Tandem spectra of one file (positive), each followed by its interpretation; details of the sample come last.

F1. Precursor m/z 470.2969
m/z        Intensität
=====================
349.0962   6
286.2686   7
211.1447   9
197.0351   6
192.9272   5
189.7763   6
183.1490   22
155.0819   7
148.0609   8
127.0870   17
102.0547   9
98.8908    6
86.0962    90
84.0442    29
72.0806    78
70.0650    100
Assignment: Likely formula C22H39N5O6 ([M+H]+, ion C22H40N5O6+). This scan alone may not settle the call. Confidence 0.93. Elutes at 2.3 min. CE 50.
Peak assignments: m/z 70.0650 C4H8N+; m/z 72.0806 C4H10N+; m/z 84.0442 C4H6NO+; m/z 86.0962 C5H12N+; m/z 102.0547 C4H8NO2+; m/z 127.0870 C6H11N2O+; m/z 155.0819 C7H11N2O2+; m/z 183.1490 C10H19N2O+; m/z 211.1447 C11H19N2O2+
Chance of each structure for C22H39N5O6 [M+H]+: CC(C)C(NC(=O)C(NC(=O)C(NC(=O)C1CCCN1C(=O)CN)C(C)C)C(C)C)C(=O)O (in silico), p=0.19; none of these, p=0.81

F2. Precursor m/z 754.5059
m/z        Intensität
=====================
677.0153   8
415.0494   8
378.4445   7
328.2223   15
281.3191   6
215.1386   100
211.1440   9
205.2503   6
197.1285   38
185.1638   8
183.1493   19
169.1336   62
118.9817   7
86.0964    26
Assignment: Tentative composition C37H68N7O9+. Confidence 0.57. Elutes at 2.4 min. CE 50.
Peak assignments: m/z 86.0964 C5H12N+; m/z 169.1336 C9H17N2O+; m/z 183.1493 C10H19N2O+; m/z 185.1638 C10H21N2O+; m/z 197.1285 C10H17N2O2+; m/z 211.1440 C11H19N2O2+; m/z 215.1386 C10H19N2O3+; m/z 281.3191 C20H41+; m/z 328.2223 C16H30N3O4+

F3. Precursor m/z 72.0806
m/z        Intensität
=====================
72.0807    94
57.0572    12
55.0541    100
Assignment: The ion is C4H10N+. May be an in-source fragment. Confidence 1.00. Elutes at 2.4 min. CE 50.
Peak assignments: m/z 55.0541 C4H7+ (loss of NH3); m/z 72.0807 C4H10N+ precursor

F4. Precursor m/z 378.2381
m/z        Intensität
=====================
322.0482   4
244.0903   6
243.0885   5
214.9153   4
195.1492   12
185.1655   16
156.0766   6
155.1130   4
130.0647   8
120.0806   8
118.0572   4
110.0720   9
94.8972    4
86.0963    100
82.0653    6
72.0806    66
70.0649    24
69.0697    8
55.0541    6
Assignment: Tentatively Val-Ile-Phe, CCC(C)C(NC(=O)C(N)C(C)C)C(=O)NC(Cc1ccccc1)C(=O)O or a related isomer (C20H31N3O4, [M+H]+). Class: Polypeptides. Confidence 0.52. Elutes at 2.4 min. CE 50.
Peak assignments: m/z 55.0541 C4H7+; m/z 69.0697 C5H9+; m/z 70.0649 C4H8N+; m/z 72.0806 C4H10N+; m/z 82.0653 C5H8N+; m/z 86.0963 C5H12N+; m/z 110.0720 C5H8N3+; m/z 120.0806 C8H10N+; m/z 130.0647 C9H8N+; m/z 156.0766 C6H10N3O2+; m/z 185.1655 C10H21N2O+; m/z 195.1492 C11H19N2O+

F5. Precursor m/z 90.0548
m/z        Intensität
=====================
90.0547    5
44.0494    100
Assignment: Tentatively Alanine, CC(N)C(=O)O (C3H7NO2, [M+H]+). Confidence 0.51. Elutes at 2.4 min. CE 50.
Peak assignments: m/z 44.0494 C2H6N+ (loss of CH2O2); m/z 90.0547 C3H8NO2+ precursor
Chance of each structure for C3H7NO2 [M+H]+: Alanine, CC(N)C(=O)O, p=0.51; Sarcosine, CNCC(=O)O, p=0.13; none of these, p=0.36

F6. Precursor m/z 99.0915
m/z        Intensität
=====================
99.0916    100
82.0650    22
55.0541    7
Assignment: The ion is C5H11N2+. Confidence 1.00. Elutes at 2.4 min. CE 50.
Peak assignments: m/z 55.0541 C4H7+ (loss of CH4N2); m/z 82.0650 C5H8N+ (loss of NH3); m/z 99.0916 C5H11N2+ precursor
Chance of each structure for C5H10N2 [M+H]+: 5-aminopentanenitrile, N#CCCCCN, p=0.44; none of these, p=0.56

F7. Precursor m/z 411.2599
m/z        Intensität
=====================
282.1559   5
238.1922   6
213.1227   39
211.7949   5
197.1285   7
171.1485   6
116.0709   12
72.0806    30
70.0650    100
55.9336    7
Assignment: Tentatively CC(C)C(N)C(=O)NC(C(=O)N1CCCC1C(=O)N1CCCC1C(=O)O)C(C)C or a related isomer (C20H34N4O5, [M+H]+). Class: Polypeptides. Confidence 0.52. Elutes at 2.4 min. CE 50.
Peak assignments: m/z 70.0650 C4H8N+; m/z 72.0806 C4H10N+; m/z 116.0709 C5H10NO2+; m/z 171.1485 C9H19N2O+; m/z 197.1285 C10H17N2O2+; m/z 213.1227 C10H17N2O3+
Chance of each structure for C20H34N4O5 [M+H]+: CC(C)C(N)C(=O)NC(C(=O)N1CCCC1C(=O)N1CCCC1C(=O)O)C(C)C, p=0.42; none of these, p=0.58

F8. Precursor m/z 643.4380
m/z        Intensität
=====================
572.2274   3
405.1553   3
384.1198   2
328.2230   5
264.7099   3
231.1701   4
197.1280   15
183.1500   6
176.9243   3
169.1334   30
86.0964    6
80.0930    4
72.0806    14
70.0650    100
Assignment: Tentative composition C31H59N6O8+. Confidence 0.57. Elutes at 2.4 min. CE 50.
Peak assignments: m/z 70.0650 C4H8N+; m/z 72.0806 C4H10N+; m/z 86.0964 C5H12N+; m/z 169.1334 C9H17N2O+; m/z 183.1500 C10H19N2O+; m/z 197.1280 C10H17N2O2+; m/z 328.2230 C16H30N3O4+

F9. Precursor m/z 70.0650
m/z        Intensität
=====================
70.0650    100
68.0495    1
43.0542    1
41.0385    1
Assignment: The ion is C4H8N+. Confidence 0.99. Elutes at 2.4 min. CE 50.
Peak assignments: m/z 41.0385 C3H5+ (loss of CH3N); m/z 43.0542 C3H7+ (loss of HCN); m/z 70.0650 C4H8N+ precursor

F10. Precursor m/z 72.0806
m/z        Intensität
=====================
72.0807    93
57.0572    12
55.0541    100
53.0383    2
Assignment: The ion is C4H10N+. May be an in-source fragment. Confidence 1.00. Elutes at 2.3 min. CE 50.
Peak assignments: m/z 55.0541 C4H7+ (loss of NH3); m/z 72.0807 C4H10N+ precursor

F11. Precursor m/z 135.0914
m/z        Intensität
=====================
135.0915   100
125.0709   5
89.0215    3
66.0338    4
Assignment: The ion is C8H11N2+. This scan alone may not settle the call. Elutes at 2.3 min. CE 50.

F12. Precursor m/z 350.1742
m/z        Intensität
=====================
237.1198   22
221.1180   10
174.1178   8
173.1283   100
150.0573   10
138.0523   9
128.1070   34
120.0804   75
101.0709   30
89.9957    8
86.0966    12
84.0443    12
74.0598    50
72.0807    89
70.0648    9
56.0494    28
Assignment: Tentative composition C14H28N3O5S+. Confidence 0.57. Elutes at 2.4 min. CE 50.
Peak assignments: m/z 56.0494 C3H6N+; m/z 70.0648 C4H8N+; m/z 72.0807 C4H10N+; m/z 74.0598 C3H8NO+; m/z 84.0443 C4H6NO+; m/z 86.0966 C5H12N+; m/z 101.0709 C4H9N2O+; m/z 120.0804 C8H10N+; m/z 128.1070 C7H14NO+; m/z 150.0573 C5H12NO2S+; m/z 173.1283 C8H17N2O2+
Chance of each structure for C14H27N3O5S [M+H]+: Thr-Val-Met, CSCCC(NC(=O)C(NC(=O)C(N)C(C)O)C(C)C)C(=O)O, p=0.30; none of these, p=0.70

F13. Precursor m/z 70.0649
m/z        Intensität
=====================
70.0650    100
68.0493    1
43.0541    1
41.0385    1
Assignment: The ion is C4H8N+. Confidence 0.99. Elutes at 2.3 min. CE 50.
Peak assignments: m/z 41.0385 C3H5+ (loss of CH3N); m/z 43.0541 C3H7+ (loss of HCN); m/z 70.0650 C4H8N+ precursor

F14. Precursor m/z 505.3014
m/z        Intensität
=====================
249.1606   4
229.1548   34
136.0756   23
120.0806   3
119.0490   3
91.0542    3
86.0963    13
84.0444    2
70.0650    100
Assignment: Tentatively CCC(C)C(NC(=O)C1CCCN1C(=O)C(NC(=O)C(N)Cc1ccc(O)cc1)C(C)CC)C(=O)O or a related isomer (C26H40N4O6, [M+H]+). Confidence 0.52. Elutes at 2.4 min. CE 50.
Peak assignments: m/z 70.0650 C4H8N+; m/z 86.0963 C5H12N+; m/z 136.0756 C8H10NO+; m/z 229.1548 C11H21N2O3+

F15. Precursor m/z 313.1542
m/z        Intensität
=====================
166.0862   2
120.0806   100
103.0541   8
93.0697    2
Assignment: Likely Phe-Phe, NC(Cc1ccccc1)C(=O)NC(Cc1ccccc1)C(=O)O or a close isomer (C18H20N2O3, [M+H]+). Class: Carboxylic acids and derivatives. Confidence 0.82. Elutes at 2.4 min. CE 50.
Peak assignments: m/z 103.0541 C8H7+; m/z 120.0806 C8H10N+
Chance of each structure for C18H20N2O3 [M+H]+: Phe-Phe, NC(Cc1ccccc1)C(=O)NC(Cc1ccccc1)C(=O)O, p=0.82; none of these, p=0.18

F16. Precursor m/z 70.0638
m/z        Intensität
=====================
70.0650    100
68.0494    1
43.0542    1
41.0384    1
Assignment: Tentative composition C4H8N+. Confidence 0.88. Elutes at 2.4 min. CE 50.
Peak assignments: m/z 41.0384 C3H5+ (loss of CH3N); m/z 43.0542 C3H7+ (loss of HCN); m/z 70.0650 C4H8N+ precursor

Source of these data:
MS platform: Thermo Orbitrap Exploris 240
Sample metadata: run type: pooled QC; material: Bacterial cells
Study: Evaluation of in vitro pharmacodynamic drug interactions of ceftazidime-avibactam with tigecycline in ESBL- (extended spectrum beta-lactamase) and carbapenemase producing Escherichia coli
